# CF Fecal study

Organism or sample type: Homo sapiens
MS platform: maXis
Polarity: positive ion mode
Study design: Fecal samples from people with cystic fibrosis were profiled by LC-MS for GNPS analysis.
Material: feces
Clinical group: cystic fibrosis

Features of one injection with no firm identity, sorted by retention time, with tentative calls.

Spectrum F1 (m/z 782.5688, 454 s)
strong (>30%): 184.0724 [C5H15NO4P+]
medium (5-30%): 782.5650 [C44H81NO8P+ (precursor)] 185.0763
weak (<5%): 355.2612
Assignment: Ion C44H81NO8P+, likely [M+H]+ of C44H80NO8P; structure open. Class: Glycerophospholipids.

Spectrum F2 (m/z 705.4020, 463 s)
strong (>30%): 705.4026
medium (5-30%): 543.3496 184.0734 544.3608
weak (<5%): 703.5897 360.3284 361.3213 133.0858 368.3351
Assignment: Neutral losses: C6H10O5 to 543.3496. Low-mass fragments fit 133.0858 C6H13O3+. No formula scored well. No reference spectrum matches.

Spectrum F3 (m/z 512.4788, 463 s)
strong (>30%): 512.4793 [C30H62N3O3+ (precursor)] 170.1537 [C10H20NO+]
medium (5-30%): 326.3066 [C20H40NO2+] 171.1581
weak (<5%): 428.3765 170.1044 495.4518 [C30H59N2O3+] 327.3063 383.3585 509.2633 510.2938 112.1118 140.0725 337.1986 113.0972
Assignment: Best ion formula, uncertain: C30H62N3O3+.

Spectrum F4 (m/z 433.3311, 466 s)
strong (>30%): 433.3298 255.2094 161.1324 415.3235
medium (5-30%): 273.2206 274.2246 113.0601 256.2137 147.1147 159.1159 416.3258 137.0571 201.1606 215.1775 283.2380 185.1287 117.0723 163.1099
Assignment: Best ion formula, uncertain: C27H45O4+. This spectrum alone may not be enough to confirm it.

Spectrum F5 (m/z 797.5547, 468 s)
strong (>30%): 353.2482 [C24H33O2+] 355.2626 [C24H35O2+] 743.5224 [C48H71O6+] 761.5326 [C48H73O7+] 744.5269 [C48H72O6+•] 762.5366 371.2577 [C24H35O3+] 335.2374 [C24H31O+] 354.2515
medium (5-30%): 356.2651 779.5416 [C48H75O8+] 372.2616 336.2400 745.5355 193.1211 [C12H17O2+] 763.5389 725.5081 337.2545
Assignment: Best ion formula, uncertain: C48H77O9+.
Structure candidates for C48H76O9 [M+H]+, most likely first: CC(CCC(=O)OC1CCC2(C)C(C1)CC(O)C1C2CC(O)C2(C)C(C(C)CCC(=O)O)CCC12)C1CCC2C3C(=O)CC4CC(O)CCC4(C)C3CC(O)C12C (in silico): 0.19; something else: 0.81

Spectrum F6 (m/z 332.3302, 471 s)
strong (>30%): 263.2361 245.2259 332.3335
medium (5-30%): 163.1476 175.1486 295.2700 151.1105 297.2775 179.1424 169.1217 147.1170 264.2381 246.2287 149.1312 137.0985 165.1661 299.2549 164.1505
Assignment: Best ion formula, uncertain: C23H42N+. Some main peaks are unassigned, so the spectrum may be mixed.

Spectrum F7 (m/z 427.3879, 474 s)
strong (>30%): 324.3261 [C21H42NO+]
medium (5-30%): 325.3303 427.3858 [C25H51N2O3+ (precursor)]
weak (<5%): 326.3324
Assignment: [M+H]+ of C25H50N2O3; a weak lead is carboxymethyl-dimethyl-[3-(octadecanoylamino)propyl]azanium, CCCCCCCCCCCCCCCCCC(=O)NCCC[N+](C)(C)CC(=O)[O-] or something close to it.
Structure candidates for C25H50N2O3 [M+H]+, most likely first: carboxymethyl-dimethyl-[3-(octadecanoylamino)propyl]azanium, CCCCCCCCCCCCCCCCCC(=O)NCCC[N+](C)(C)CC(=O)[O-]: 0.69; CC(C)CCCCCCCCCCCCCCC(=O)NCCC[N+](C)(C)CC(=O)[O-]: 0.06; something else: 0.25

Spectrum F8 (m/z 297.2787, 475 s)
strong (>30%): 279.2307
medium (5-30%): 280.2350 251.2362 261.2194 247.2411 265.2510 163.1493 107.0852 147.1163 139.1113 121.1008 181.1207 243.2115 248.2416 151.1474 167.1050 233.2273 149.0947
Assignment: Best ion formula, uncertain: C19H37O2+. Some main peaks are unassigned, so the spectrum may be mixed.

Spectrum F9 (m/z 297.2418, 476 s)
strong (>30%): 279.2315 [C18H31O2+] 280.2339
medium (5-30%): 251.2374 [C17H31O+] 261.2197 [C18H29O+] 247.2417 139.1114 [C9H15O+] 265.2526 151.1466 107.0854 [C8H11+] 135.1153 243.2083 149.1311 177.1659 121.1016 [C9H13+] 233.2241 163.1154 167.1439 149.0952 [C10H13O+]
Assignment: Ion C18H33O3+, likely [M+H]+ of C18H32O3; structure open.

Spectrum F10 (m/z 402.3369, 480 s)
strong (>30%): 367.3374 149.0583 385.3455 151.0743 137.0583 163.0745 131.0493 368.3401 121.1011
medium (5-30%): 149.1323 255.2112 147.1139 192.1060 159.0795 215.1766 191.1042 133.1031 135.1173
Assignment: Composition C26H44NO2+; not identified further.

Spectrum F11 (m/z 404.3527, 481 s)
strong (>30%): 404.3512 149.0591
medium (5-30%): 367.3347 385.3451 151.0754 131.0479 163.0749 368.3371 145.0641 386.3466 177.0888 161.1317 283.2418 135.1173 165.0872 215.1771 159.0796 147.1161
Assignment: Composition C26H46NO2+; not identified further.

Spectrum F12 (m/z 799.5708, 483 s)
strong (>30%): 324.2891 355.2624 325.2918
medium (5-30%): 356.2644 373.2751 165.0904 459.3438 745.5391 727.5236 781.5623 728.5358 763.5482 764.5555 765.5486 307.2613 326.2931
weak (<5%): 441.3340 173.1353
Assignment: Best ion formula, uncertain: C48H79O9+.

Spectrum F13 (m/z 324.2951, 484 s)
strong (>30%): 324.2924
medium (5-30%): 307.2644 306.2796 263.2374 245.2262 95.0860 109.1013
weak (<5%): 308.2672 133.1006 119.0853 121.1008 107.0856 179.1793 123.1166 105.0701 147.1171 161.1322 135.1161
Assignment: Low-mass fragments fit 123.1166 C9H15+, 121.1008 C9H13+, 119.0853 C9H11+, 109.1013 C8H13+, 107.0856 C8H11+, 105.0701 C8H9+, 95.0860 C7H11+. No formula scored well. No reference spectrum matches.

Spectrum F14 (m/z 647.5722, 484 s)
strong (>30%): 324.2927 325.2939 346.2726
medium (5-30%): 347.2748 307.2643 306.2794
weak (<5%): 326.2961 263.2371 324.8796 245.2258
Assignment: Best ion formula, uncertain: C40H75N2O4+.

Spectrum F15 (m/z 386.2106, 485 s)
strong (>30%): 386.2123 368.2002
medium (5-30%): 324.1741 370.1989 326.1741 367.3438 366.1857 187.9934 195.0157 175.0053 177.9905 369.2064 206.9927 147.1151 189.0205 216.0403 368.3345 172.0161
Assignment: Neutral losses: H2O to 368.2002. No formula scored well. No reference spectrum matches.

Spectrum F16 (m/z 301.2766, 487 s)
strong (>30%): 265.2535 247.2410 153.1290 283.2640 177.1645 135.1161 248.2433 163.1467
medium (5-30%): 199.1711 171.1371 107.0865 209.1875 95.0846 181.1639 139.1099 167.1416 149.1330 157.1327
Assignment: Low-mass fragments fit 95.0846 C7H11+. No formula scored well. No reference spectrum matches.

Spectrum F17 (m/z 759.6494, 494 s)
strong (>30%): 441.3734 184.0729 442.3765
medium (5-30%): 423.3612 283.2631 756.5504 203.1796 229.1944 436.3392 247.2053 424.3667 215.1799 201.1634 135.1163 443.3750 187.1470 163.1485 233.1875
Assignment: Low-mass fragments fit 163.1485 C12H19+, 135.1163 C10H15+. No formula scored well. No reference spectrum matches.

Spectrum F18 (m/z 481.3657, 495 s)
strong (>30%): 481.3640 [C30H50NaO3+ (precursor)] 441.3716 442.3750 165.0903 [C10H13O2+]
medium (5-30%): 423.3607 107.0843 443.3567 163.1467 424.3643 203.1790 [C15H23+] 135.1172 [C10H15+] 201.1633 [C15H21+] 133.0997 229.1957 [C17H25+] 175.1479 [C13H19+] 193.1616 149.1322 [C11H17+] 161.1334
Assignment: Ion C30H50NaO3+, likely [M+Na]+ of C30H50O3; structure open.

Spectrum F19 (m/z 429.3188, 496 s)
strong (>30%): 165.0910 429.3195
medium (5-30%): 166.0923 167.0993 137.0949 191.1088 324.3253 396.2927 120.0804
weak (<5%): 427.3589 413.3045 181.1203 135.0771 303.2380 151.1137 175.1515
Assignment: Low-mass fragments fit 120.0804 C8H10N+. No formula scored well. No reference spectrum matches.

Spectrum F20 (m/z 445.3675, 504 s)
strong (>30%): 165.0905 [C10H13O2+]
medium (5-30%): 166.0936 443.3313 137.0935 443.2024 159.0335 146.0538 123.1154 205.1268
weak (<5%): 141.0200 219.1302 147.0532
Assignment: Best ion formula, uncertain: C29H49O3+. This spectrum alone may not be enough to confirm it.
Structure candidates for C29H48O3 [M+H]+, most likely first: Cc1c(C)c2c(c(C)c1O)C(=O)CC(C)(CCCC(C)CCCC(C)CCCC(C)C)O2: 0.17; CC(=CC(=O)c1c(C)c(O)c(C)c(C)c1O)CCCC(C)CCCC(C)CCCC(C)C: 0.07; Cc1c(C)c2c(c(C)c1O)CC(=O)C(C)(CCCC(C)CCCC(C)CCCC(C)C)O2: 0.04; Cc1c(C)c2c(c(C=O)c1O)CCC(C)(CCCC(C)CCCC(C)CCCC(C)C)O2: 0.03; Cc1c(O)c(C=O)c(C)c2c1CCC(C)(CCCC(C)CCCC(C)CCCC(C)C)O2: 0.03; something else: 0.66

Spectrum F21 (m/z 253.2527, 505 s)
strong (>30%): 253.2524 [C17H33O+ (precursor)] 141.1270 [C9H17O+]
medium (5-30%): 235.2439 123.1176 [C9H15+] 111.1134 165.1629 [C12H21+] 109.1011 [C8H13+] 142.1314 169.1589 [C11H21O+] 170.1652 236.2434
weak (<5%): 183.1774
Assignment: Best ion formula, uncertain: C17H33O+. This spectrum alone may not be enough to confirm it.

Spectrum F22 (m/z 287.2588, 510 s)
strong (>30%): 219.2108 [C16H27+] 237.2213 [C16H29O+] 269.2469 [C17H33O2+]
medium (5-30%): 135.1169 [C10H15+] 238.2241 220.2147 121.1007 [C9H13+] 149.1323 [C11H17+] 163.1478 137.1315 [C10H17+] 123.1173 [C9H15+] 139.1111 [C9H15O+] 153.1270 [C10H17O+] 111.0790 270.2505 109.1002 [C8H13+] 107.0854 [C8H11+] 167.1418
Assignment: [M+H]+ of C17H34O3; a weak lead is methyl 8-hydroxyhexadecanoate, CCCCCCCCC(O)CCCCCCC(=O)OC or something close to it.
Structure candidates for C17H34O3 [M+H]+, most likely first: methyl 9-hydroxyhexadecanoate, CCCCCCCC(O)CCCCCCCC(=O)OC: 0.15; methyl 10-hydroxyhexadecanoate, CCCCCCC(O)CCCCCCCCC(=O)OC: 0.10; methyl 11-hydroxyhexadecanoate, CCCCCC(O)CCCCCCCCCC(=O)OC: 0.08; Methyl 16-hydroxyhexadecanoate, COC(=O)CCCCCCCCCCCCCCCO: 0.03; methyl 8-hydroxyhexadecanoate, CCCCCCCCC(O)CCCCCCC(=O)OC: 0.03; something else: 0.61

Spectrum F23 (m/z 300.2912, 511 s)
strong (>30%): 300.2901
medium (5-30%): 283.2639 [C18H35O2+] 282.2791 [C18H36NO+] 239.2370 [C16H31O+]
weak (<5%): 284.2668 109.1014 [C8H13+] 240.2380 245.2261 281.2480 95.0849 [C7H11+] 125.1320 [C9H17+] 135.1182 123.1176 [C9H15+] 167.1422 165.1595 285.2724 263.2351 253.2533
Assignment: [M+H]+ of C18H37NO2; a weak lead is Palmitoylethanolamide, CCCCCCCCCCCCCCCC(=O)NCCO or something close to it. Class: Organonitrogen compounds.
Structure candidates for C18H37NO2 [M+H]+, most likely first: Palmitoylethanolamide, CCCCCCCCCCCCCCCC(=O)NCCO: 0.70; 2-aminoethyl hexadecanoate, CCCCCCCCCCCCCCCC(=O)OCCN: 0.04; something else: 0.26

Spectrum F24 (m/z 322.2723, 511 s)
strong (>30%): 322.2716 [C18H37NNaO2+ (precursor)]
medium (5-30%): 306.2410 [C17H33NNaO2+]
weak (<5%): 307.2467 233.0694
Assignment: Likely Palmitoylethanolamide, CCCCCCCCCCCCCCCC(=O)NCCO or a close isomer (C18H37NO2, [M+Na]+). Class: Organonitrogen compounds. Another ion of the same compound would help confirm this.

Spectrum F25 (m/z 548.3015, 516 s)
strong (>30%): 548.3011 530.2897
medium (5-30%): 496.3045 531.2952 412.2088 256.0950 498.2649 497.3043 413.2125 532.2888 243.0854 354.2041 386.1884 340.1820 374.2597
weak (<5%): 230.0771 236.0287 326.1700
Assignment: Neutral losses: H2O to 530.2897. Candidate ion formulas, none certain: C33H42NO6+ (score 0.85, explains 83%); C28H47NNaO6S+ (score 0.14, explains 90%). Assuming C33H42NO6+: peaks explained: 530.2897 C33H40NO5+, 498.2649 C32H36NO4+, 412.2088 C24H30NO5+, 354.2041 C22H28NO3+, 256.0950 C15H14NO3+, 243.0854 C11H15O6+. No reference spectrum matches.
